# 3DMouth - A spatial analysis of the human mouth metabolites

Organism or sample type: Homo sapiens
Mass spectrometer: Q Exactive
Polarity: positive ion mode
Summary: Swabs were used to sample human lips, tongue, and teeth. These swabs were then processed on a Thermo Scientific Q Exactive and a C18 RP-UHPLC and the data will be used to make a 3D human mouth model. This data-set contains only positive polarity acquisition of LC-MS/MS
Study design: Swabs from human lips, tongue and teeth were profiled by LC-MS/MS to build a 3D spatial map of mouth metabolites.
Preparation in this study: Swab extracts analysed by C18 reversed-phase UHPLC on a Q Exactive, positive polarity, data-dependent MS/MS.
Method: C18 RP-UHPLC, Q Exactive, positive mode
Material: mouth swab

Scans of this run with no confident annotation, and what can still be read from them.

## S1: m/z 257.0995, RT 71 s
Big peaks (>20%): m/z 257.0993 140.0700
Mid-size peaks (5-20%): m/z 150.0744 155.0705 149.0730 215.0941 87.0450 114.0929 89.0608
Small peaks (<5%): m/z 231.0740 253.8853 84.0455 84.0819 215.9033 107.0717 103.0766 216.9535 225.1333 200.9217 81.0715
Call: Ion formula C10H18NaO6+; adduct and structure open. Another ion of the same compound would help confirm this.

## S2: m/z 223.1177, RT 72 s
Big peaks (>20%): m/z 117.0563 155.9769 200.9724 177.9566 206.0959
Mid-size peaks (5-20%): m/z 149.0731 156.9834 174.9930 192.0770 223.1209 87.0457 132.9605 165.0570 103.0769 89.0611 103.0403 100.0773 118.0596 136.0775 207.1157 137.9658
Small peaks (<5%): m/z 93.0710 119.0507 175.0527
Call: Ion formula C9H19O6+; adduct and structure open. A better scan would help confirm this. Much of the strong signal is not assigned to this ion.

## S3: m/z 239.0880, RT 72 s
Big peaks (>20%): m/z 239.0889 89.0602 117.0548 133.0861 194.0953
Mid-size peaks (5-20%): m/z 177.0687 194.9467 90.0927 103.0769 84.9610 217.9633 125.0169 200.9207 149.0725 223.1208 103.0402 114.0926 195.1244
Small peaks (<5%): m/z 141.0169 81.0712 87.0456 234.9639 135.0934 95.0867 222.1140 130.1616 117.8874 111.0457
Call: Ion formula C10H16NaO5+; adduct and structure open. Another ion of the same compound would help confirm this.
